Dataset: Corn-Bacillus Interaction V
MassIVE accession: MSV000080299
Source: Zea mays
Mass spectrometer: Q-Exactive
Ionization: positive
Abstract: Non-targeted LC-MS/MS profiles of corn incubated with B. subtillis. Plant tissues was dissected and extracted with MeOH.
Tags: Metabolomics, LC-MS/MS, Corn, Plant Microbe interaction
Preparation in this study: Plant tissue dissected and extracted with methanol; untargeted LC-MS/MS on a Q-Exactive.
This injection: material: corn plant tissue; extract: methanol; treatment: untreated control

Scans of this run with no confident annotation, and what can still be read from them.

dict(title=1, prec_mz=448.2335, precursor_charge="1+", rt_s=288, peakList=[(81.071,2),(95.086,3),(107.086,2),(113.001,3),(119.085,8,"C9H11+"),(120.090,2),(129.055,4,"C6H9O3+"),(133.065,100,"C9H9O+"),(134.068,10),(147.067,3),(151.076,9,"C9H11O2+"),(169.026,4),(279.122,11,"C15H19O5+"),(280.130,2),(297.133,9,"C15H21O6+"),(337.273,8)])
ID: C24H34NO7+; most likely C24H30O7 as [M+NH4]+. No structure assigned. (p = 0.75)

dict(title=2, prec_mz=446.2532, precursor_charge="1+", rt_s=289, peakList=[(107.086,8,"C8H11+"),(119.086,100,"C9H11+"),(120.089,12),(129.055,3),(133.065,15,"C9H9O+"),(135.080,31,"C9H11O+"),(136.085,3),(147.067,3),(281.143,3),(415.213,4,"C24H31O6+ (CH5N lost)")])
ID: C25H36NO6+; most likely C25H32O6 as [M+NH4]+. No structure assigned. (p = 0.90).
Candidates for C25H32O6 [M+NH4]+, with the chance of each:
Cc1ccc(C2OC(C(O)CO)C3OC(c4ccc(C)c(C)c4)OC(C)C3O2)cc1C: 0.13
Cc1ccc(C2OC3COC(c4ccc(C(C)C)cc4)OC3C(C(O)CO)O2)cc1C: 0.09
Cc1ccc(C2OCC3OC(c4ccc(C(C)C)cc4)OC(C(O)CO)C3O2)cc1C: 0.05
other: 0.73

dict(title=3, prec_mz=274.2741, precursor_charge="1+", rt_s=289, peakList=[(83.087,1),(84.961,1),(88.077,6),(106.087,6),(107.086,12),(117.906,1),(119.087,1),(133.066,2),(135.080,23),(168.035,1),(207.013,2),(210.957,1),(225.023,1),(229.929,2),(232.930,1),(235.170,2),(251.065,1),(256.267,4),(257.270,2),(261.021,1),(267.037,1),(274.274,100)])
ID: Ion formula C16H36NO2+; adduct and structure open.
